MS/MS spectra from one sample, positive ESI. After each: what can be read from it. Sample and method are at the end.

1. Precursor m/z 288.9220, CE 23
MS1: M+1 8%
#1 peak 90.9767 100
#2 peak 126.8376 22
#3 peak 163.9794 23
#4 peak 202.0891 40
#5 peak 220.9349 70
Reads as inorganic or metal-containing ion. (p = 0.65). Retention 1468 s.

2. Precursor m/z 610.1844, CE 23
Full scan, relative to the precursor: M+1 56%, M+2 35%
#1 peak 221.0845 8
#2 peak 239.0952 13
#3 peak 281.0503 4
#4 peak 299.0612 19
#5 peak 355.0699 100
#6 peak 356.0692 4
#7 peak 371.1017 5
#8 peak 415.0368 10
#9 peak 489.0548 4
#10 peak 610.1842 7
Reads as siloxane background ion. (p = 0.95). Retention 1468 s.

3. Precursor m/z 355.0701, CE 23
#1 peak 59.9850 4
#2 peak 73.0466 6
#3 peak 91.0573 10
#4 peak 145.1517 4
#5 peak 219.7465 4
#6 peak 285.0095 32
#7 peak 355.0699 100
Reads as siloxane background ion. (p = 0.95). Retention 1469 s.

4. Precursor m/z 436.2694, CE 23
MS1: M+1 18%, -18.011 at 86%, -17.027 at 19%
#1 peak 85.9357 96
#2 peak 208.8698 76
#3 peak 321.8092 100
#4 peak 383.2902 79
Tentative composition C24H38NO6+. This ion alone may not settle the call. Some main peaks are unassigned, so the spectrum may be mixed. Retention 1470 s.

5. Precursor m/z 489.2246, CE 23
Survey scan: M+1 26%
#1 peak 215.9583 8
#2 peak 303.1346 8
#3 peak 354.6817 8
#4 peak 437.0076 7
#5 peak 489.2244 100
Tentative composition C28H34NaO6+. Retention 1470 s.

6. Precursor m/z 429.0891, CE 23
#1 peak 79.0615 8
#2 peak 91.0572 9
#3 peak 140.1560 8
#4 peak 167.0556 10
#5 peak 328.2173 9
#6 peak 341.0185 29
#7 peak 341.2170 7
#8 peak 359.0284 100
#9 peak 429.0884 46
Reads as siloxane background ion. (p = 0.95). Retention 1470 s.

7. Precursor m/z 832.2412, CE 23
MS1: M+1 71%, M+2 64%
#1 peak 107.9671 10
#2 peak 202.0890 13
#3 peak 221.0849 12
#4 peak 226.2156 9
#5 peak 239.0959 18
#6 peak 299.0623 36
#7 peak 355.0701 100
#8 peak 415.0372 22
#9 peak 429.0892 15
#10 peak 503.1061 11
Reads as siloxane background ion. A better scan would help confirm this. (p = 0.93). Retention 1471 s.

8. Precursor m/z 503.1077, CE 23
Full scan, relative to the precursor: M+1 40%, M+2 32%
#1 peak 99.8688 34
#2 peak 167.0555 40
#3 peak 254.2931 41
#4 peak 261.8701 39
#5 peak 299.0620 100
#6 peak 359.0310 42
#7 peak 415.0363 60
Reads as siloxane background ion. A better scan would help confirm this. (p = 0.93). Retention 1471 s.

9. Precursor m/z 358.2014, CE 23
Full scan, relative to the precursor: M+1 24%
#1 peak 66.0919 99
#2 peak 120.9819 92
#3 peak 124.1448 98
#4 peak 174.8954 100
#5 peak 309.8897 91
Tentative composition C21H28NO4+. Some main peaks are unassigned, so the spectrum may be mixed. Retention 1471 s.

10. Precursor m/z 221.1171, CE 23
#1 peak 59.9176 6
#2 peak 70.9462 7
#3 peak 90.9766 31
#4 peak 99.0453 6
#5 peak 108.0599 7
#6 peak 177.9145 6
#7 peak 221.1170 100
Tentative composition C13H17O3+. Possibly formed in the source. The spectrum may be mixed. Retention 1472 s.

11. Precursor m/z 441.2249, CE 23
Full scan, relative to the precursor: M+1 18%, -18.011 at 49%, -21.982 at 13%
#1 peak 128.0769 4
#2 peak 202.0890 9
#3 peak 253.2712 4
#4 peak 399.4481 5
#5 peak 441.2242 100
Tentative composition C24H34NaO6+. A better scan would help confirm this. Retention 1473 s.

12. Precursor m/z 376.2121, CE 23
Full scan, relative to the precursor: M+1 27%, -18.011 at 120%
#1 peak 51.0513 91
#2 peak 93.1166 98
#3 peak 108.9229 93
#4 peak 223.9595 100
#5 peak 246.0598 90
Tentative composition C21H30NO5+. Some main peaks are unassigned, so the spectrum may be mixed. Retention 1474 s.

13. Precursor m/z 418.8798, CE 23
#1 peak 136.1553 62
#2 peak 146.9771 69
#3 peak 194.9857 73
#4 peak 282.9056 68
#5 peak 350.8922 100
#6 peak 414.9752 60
Reads as inorganic or metal-containing ion. (p = 0.65) The spectrum may be mixed. Retention 1474 s.

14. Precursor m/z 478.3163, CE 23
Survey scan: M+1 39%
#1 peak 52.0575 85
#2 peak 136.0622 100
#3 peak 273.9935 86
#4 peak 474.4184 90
Tentative composition C27H44NO6+. A better scan would help confirm this. Some main peaks are unassigned, so the spectrum may be mixed. Retention 1474 s.

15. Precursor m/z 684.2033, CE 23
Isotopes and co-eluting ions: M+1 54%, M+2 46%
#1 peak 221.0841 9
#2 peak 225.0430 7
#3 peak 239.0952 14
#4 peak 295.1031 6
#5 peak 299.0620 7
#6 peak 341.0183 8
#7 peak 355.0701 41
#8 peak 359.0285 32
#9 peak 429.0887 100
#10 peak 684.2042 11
Reads as siloxane background ion. (p = 0.95). Retention 1474 s.

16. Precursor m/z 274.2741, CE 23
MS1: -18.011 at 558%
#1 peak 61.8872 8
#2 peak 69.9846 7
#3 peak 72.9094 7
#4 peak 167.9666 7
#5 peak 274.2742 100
Tentative composition C16H36NO2+. Retention 1475 s.

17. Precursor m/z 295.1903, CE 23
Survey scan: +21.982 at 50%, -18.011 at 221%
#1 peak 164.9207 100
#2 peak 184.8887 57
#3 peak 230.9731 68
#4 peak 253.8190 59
Tentative composition C17H27O4+. Some main peaks are unassigned, so the spectrum may be mixed. Retention 1475 s.

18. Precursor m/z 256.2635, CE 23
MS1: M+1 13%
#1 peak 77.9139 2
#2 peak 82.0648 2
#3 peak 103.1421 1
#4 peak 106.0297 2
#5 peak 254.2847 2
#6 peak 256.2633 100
Tentative composition C16H34NO+. Retention 1476 s.

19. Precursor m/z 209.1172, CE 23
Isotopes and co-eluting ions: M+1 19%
#1 peak 135.0804 75 [C9H11O+ (loss of C3H6O2)]
#2 peak 160.0102 5
#3 peak 202.0658 9
#4 peak 209.1173 100 [precursor]
Ion C12H17O3+, likely [M+H]+ of C12H16O3; structure open. (p = 0.72). Retention 1477 s.
Chance of each structure for C12H16O3 [M+H]+: ethyl 2-(4-methoxyphenyl)propanoate, CCOC(=O)C(C)c1ccc(OC)cc1, p=0.10; not listed, p=0.90

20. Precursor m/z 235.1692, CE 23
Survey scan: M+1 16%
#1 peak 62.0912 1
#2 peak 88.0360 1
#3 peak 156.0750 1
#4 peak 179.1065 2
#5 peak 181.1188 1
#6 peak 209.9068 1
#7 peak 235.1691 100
Tentative composition C15H23O2+. Retention 1478 s.

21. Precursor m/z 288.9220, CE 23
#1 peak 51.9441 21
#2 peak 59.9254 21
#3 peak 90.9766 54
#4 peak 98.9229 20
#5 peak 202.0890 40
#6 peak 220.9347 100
Reads as inorganic or metal-containing ion. (p = 0.65). Retention 1478 s.

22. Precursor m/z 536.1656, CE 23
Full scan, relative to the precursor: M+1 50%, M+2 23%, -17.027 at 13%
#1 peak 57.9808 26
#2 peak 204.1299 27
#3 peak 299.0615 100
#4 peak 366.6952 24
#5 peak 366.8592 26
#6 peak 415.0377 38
Reads as siloxane background ion. A better scan would help confirm this. (p = 0.93). Retention 1479 s.

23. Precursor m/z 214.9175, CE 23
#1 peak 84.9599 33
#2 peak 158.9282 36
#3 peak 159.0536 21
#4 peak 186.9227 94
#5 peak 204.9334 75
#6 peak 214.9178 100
Reads as inorganic or metal-containing ion. (p = 0.80). Retention 1479 s.

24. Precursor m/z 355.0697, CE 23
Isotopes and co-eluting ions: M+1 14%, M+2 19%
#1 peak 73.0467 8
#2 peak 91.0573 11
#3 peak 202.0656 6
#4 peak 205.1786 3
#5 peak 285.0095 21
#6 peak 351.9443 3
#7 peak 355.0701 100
Reads as siloxane background ion. (p = 0.95). Retention 1480 s.

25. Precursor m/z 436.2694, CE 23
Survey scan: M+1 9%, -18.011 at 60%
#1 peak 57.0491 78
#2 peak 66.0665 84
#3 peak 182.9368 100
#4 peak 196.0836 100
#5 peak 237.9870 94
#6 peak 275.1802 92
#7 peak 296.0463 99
Tentative composition C24H38NO6+. A better scan would help confirm this. Some main peaks are unassigned, so the spectrum may be mixed. Retention 1480 s.

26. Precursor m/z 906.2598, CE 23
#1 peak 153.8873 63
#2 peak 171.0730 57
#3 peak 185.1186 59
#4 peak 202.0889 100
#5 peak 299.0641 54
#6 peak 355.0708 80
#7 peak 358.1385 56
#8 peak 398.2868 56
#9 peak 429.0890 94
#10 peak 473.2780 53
Reads as siloxane background ion. A better scan would help confirm this. (p = 0.93). Retention 1480 s.

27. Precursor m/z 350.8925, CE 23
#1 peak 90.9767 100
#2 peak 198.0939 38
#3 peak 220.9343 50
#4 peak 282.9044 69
Reads as inorganic or metal-containing ion. (p = 0.65). Retention 1483 s.

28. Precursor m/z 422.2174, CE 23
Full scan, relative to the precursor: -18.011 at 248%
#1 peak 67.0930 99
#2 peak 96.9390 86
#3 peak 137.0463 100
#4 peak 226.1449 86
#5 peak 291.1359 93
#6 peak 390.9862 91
Tentative composition C22H32NO7+. Retention 1483 s.

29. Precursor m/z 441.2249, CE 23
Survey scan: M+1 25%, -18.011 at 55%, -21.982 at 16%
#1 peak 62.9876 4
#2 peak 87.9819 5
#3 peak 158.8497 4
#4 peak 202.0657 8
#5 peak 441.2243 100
Tentative composition C24H34NaO6+. This ion alone may not settle the call. Retention 1483 s.

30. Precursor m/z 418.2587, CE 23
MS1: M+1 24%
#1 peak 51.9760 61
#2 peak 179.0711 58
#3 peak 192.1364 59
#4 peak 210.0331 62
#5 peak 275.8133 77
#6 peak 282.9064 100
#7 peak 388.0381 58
Tentative composition C24H36NO5+. This ion alone may not settle the call. Some main peaks are unassigned, so the spectrum may be mixed. Retention 1483 s.

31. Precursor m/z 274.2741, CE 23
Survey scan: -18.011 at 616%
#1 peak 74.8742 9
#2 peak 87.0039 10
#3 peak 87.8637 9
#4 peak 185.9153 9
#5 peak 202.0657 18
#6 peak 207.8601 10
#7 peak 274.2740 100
Tentative composition C16H36NO2+. Retention 1485 s.

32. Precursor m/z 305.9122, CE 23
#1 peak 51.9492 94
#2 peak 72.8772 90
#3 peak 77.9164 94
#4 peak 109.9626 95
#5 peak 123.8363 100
Reads as inorganic or metal-containing ion. (p = 0.65). Retention 1486 s.

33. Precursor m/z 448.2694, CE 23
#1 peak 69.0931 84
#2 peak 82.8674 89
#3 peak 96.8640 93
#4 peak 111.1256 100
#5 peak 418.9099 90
Tentative composition C25H38NO6+. Some main peaks are unassigned, so the spectrum may be mixed. Retention 1487 s.

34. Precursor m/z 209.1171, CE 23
#1 peak 58.0259 4
#2 peak 99.9958 5
#3 peak 135.0803 85 [C9H11O+ (loss of C3H6O2)]
#4 peak 166.1364 5
#5 peak 178.8774 4
#6 peak 209.1172 100 [precursor]
Ion C12H17O3+, likely [M+H]+ of C12H16O3; structure open. (p = 0.78). Retention 1488 s.

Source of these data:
Source: Homo sapiens
MS platform: Thermo Orbitrap Exploris 240
Sample: material: cultured fibroblast cells; strain: HFF-hTERT fibroblasts; time: 48 hours post infection; treatment: mock infection; sample source: Primary human fibroblast cells (HFF)
Project: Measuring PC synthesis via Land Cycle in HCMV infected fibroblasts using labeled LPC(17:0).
